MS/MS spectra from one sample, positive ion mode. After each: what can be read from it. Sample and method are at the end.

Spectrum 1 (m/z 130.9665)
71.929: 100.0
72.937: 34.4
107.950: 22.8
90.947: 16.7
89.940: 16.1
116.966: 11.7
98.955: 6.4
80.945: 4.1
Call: Reads as inorganic or metal-containing ion. RT = 0.9 min

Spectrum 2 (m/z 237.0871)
146.060: 100.0 = C9H8NO+
55.934: 51.1
74.023: 10.5 = C2H4NO2+
183.911: 5.6
115.964: 5.6
169.933: 4.9
93.070: 4.2 = C7H9+
Call: [M+H]+ of C11H12N2O4; best candidate, uncertain: Formylkynurenine, NC(CC(=O)c1ccccc1NC=O)C(=O)O. RT = 1.3 min.
Candidates for C11H12N2O4 [M+H]+, with the chance of each: Formylkynurenine, NC(CC(=O)c1ccccc1NC=O)C(=O)O (0.56) | 2-amino-3-[(3S)-3-hydroperoxyindol-3-yl]propanoic acid, NC(CC1(OO)C=Nc2ccccc21)C(=O)O (0.14) | 3-(3-hydroxy-2-oxo-2,3-dihydro-1H-indol-3-yl)-alanine, NC(CC1(O)C(=O)Nc2ccccc21)C(=O)O (0.07) | not listed (0.23)

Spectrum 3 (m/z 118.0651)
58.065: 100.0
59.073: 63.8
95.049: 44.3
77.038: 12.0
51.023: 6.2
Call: Composition C8H8N+; not identified further. RT = 1.2 min

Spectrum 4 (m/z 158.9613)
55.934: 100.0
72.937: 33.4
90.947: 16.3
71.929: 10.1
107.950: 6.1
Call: Reads as inorganic or metal-containing ion. RT = 1.2 min

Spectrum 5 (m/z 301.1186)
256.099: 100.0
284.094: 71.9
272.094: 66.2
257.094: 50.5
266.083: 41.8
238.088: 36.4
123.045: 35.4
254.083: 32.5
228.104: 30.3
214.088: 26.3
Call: Ion formula probably C16H17N2O4+. RT = 1.2 min

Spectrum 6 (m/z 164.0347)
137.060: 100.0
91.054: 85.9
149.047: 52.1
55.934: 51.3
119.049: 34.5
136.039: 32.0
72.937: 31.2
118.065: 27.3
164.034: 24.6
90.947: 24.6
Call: Ion formula probably C8H6NO3+. The call may need more than this one scan. Much of the strong signal is not assigned to this ion. RT = 1.2 min

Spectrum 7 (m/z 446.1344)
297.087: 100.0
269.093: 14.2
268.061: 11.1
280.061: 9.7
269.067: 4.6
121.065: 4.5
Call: Formula: undetermined. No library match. RT = 1.2 min

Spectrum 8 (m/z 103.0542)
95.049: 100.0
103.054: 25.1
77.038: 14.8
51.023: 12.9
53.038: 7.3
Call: Composition C8H7+; not identified further. Much of the strong signal is not assigned to this ion. RT = 1.2 min

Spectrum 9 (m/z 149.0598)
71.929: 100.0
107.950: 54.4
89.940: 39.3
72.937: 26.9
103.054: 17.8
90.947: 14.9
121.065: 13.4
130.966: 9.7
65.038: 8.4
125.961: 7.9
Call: Ion formula probably C9H9O2+. May be an in-source fragment. Much of the strong signal is not assigned to this ion. RT = 0.9 min

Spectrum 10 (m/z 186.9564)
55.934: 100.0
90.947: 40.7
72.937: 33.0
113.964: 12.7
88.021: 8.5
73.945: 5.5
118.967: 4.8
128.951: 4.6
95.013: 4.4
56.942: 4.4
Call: Reads as inorganic or metal-containing ion. RT = 1.1 min

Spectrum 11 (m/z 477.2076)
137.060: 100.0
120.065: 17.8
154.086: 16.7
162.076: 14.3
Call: Candidate ion formulas, none certain: C20H33N2O11+ (score 0.83, explains 97%). If C20H33N2O11+: fragments: 162.076 C6H12NO4+, 154.086 C8H12NO2+, 137.060 C8H9O2+, 120.065 C4H10NO3+. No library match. RT = 1.0 min

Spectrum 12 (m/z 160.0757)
56.049: 100.0 = C3H6N+
74.060: 80.9
100.039: 10.0
57.033: 8.7 = C3H5O+
91.054: 7.5 = C7H7+
75.044: 6.2
72.937: 5.9
114.055: 5.3
87.007: 5.2
Call: Likely formula C10H9NO ([M+H]+, ion C10H10NO+). RT = 1.0 min

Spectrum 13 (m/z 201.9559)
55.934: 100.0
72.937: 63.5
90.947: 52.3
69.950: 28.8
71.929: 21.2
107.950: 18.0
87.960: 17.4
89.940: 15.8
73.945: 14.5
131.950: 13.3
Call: Reads as inorganic or metal-containing ion. RT = 1.0 min

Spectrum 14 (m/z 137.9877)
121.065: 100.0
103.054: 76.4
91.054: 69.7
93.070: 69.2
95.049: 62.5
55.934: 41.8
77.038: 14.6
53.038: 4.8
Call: Formula: undetermined. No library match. RT = 1.2 min

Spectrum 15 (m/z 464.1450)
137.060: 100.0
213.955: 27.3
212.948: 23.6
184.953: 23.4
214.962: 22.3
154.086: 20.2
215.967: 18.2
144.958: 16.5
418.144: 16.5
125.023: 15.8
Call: Small ions: 154.086 C8H12NO2+, 137.060 C8H9O2+, 125.023 C6H5O3+. Formula: undetermined. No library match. RT = 1.0 min

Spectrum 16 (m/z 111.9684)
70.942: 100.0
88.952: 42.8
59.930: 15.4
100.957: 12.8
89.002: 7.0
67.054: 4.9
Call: Reads as inorganic or metal-containing ion. RT = 1.1 min

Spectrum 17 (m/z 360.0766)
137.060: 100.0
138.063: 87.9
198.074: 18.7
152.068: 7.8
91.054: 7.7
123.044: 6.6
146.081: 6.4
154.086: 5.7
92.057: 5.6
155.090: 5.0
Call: Small ions: 154.086 C8H12NO2+, 146.081 C6H12NO3+, 137.060 C8H9O2+, 123.044 C7H7O2+, 91.054 C7H7+. Formula: undetermined. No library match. RT = 1.0 min

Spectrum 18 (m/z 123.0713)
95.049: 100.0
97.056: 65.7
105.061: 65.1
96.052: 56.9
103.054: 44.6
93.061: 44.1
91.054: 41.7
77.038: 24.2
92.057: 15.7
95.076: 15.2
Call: Neutral losses: H2O to 105.061, CO to 95.076, CH2O to 93.061. Formula: undetermined. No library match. RT = 1.2 min

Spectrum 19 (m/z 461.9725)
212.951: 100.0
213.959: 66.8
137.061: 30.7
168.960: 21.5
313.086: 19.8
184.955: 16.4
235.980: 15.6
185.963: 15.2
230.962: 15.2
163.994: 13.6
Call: Reads as inorganic or metal-containing ion. A better scan would help confirm this. RT = 1.0 min

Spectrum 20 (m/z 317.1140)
164.034: 100.0 = C8H6NO3+
178.050: 31.8 = C9H8NO3+
123.044: 25.0 = C7H7O2+
190.050: 21.6 = C10H8NO3+
152.070: 21.4 = C8H10NO2+
135.044: 8.0 = C8H7O2+
121.064: 6.2 = C8H9O+
Call: Ion formula probably C16H17N2O5+. RT = 1.2 min

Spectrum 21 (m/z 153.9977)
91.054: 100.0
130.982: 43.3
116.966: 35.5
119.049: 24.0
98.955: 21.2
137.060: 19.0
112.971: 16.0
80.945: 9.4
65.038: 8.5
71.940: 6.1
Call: Reads as inorganic or metal-containing ion. RT = 1.2 min

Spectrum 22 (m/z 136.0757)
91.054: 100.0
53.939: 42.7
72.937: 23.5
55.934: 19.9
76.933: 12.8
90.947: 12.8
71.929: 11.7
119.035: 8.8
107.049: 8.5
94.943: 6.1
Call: Composition C8H10NO+; not identified further. Much of the strong signal is not assigned to this ion. RT = 1.0 min

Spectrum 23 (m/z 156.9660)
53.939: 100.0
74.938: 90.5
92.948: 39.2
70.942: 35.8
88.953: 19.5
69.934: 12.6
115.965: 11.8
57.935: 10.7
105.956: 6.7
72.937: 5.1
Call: Reads as inorganic or metal-containing ion. RT = 1.1 min

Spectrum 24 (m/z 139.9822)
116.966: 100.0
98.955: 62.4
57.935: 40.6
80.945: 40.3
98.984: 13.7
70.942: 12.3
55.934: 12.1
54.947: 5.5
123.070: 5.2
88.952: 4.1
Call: Reads as inorganic or metal-containing ion. RT = 1.1 min

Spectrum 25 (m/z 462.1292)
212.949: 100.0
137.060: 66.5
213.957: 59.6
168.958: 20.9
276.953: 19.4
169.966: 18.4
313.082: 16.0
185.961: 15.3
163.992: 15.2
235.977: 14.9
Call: Small ions: 137.060 C8H9O2+. Formula: undetermined. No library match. RT = 1.0 min

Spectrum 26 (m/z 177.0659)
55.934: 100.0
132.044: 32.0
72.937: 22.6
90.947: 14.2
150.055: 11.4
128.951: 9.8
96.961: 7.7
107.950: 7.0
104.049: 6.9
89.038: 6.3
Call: Ion formula probably C9H9N2O2+. The call may need more than this one scan. Much of the strong signal is not assigned to this ion. RT = 1.2 min

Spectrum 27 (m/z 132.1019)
86.096: 100.0 = C5H12N+
69.070: 66.8 = C5H9+
72.937: 36.3
90.947: 16.5
58.065: 9.2 = C3H8N+
57.057: 7.5
Call: [M+H]+ of C6H13NO2; probably Isoleucine, CCC(C)C(N)C(=O)O or a near isomer. Class: Carboxylic acids and derivatives. RT = 1.2 min.
Candidates for C6H13NO2 [M+H]+, with the chance of each: Isoleucine, CCC(C)C(N)C(=O)O (0.72) | not listed (0.28)

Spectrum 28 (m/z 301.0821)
257.092: 100.0 = C14H13N2O3+
256.097: 50.1
284.092: 45.4
188.070: 30.7 = C11H10NO2+
272.092: 29.4
123.044: 28.3 = C7H7O2+
266.081: 21.3
238.086: 20.4
228.102: 17.9
254.081: 17.7
Call: Ion formula probably C15H13N2O5+. RT = 1.2 min.
Candidates for C15H12N2O5 [M+H]+, with the chance of each: CN(C)c1ccc2nc3c(C(=O)O)cc(=O)c(O)c-3oc2c1 (0.40) | not listed (0.60)

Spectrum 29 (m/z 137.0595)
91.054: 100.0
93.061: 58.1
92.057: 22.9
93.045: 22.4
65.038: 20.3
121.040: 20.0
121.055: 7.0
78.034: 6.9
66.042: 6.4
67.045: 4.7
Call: Likely formula C8H8O2 ([M+H]+, ion C8H9O2+). Much of the strong signal is not assigned to this ion. RT = 1.0 min

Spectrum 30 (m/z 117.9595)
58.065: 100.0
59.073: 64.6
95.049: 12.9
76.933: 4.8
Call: Formula: undetermined. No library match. RT = 1.1 min

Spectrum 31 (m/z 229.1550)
70.065: 100.0 = C4H8N+
142.086: 59.3 = C7H12NO2+
60.080: 26.0 = C3H10N+
58.065: 19.0 = C3H8N+
229.155: 15.6 = C11H21N2O3+ precursor
114.055: 9.0 = C5H8NO2+
124.075: 4.3 = C7H10NO+
Call: [M]+ of C11H21N2O3; best candidate, uncertain: Tmap, CC(C(=O)N1CCCC1C(=O)[O-])[N+](C)(C)C. Class: Carboxylic acids and derivatives. RT = 1.0 min.
Candidates for C11H20N2O3 [M]+, with the chance of each: Tmap, CC(C(=O)N1CCCC1C(=O)[O-])[N+](C)(C)C (0.69) | not listed (0.31)

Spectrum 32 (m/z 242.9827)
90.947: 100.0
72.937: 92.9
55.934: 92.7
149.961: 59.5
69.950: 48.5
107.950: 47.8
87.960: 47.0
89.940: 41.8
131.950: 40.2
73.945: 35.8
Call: Reads as inorganic or metal-containing ion. RT = 1.0 min

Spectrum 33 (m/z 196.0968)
105.070: 100.0 = C8H9+
151.075: 82.8 = C9H11O2+
115.054: 75.7 = C9H7+
61.010: 75.3
72.937: 74.3
133.065: 70.7 = C9H9O+
161.060: 65.7 = C10H9O2+
90.947: 60.0
143.049: 55.2 = C10H7O+
55.934: 40.1
Call: Ion formula probably C10H14NO3+. RT = 0.9 min.
Candidates for C10H13NO3 [M+H]+, with the chance of each: 1-(hydroxymethyl)-1,2,3,4-tetrahydroisoquinoline-6,7-diol, OCC1NCCc2cc(O)c(O)cc21 (0.20) | 1-methyl-1,2,3,4-tetrahydroisoquinoline-4,6,7-triol, CC1NCC(O)c2cc(O)c(O)cc21 (0.08) | not listed (0.72)

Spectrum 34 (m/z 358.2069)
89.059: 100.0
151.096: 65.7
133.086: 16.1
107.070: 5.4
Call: Candidate ion formulas, none certain: C14H32NO9+ (score 0.76, explains 96%). Top candidate: [M+NH4]+ of C14H28O9. If C14H32NO9+: peaks explained: 151.096 C6H15O4+, 133.086 C6H13O3+, 107.070 C4H11O3+, 89.059 C4H9O2+. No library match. RT = 1.3 min

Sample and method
Sample origin: Piper
Mass spectrometer: Orbitrap ID-X
Preparation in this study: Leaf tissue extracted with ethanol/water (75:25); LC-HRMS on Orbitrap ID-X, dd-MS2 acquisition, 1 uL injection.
Extract: ethanol/water 75:25
Method: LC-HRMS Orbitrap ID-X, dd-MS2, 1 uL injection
Material: leaf
Title: Piper Plants LC-HRMS Screening
Tags: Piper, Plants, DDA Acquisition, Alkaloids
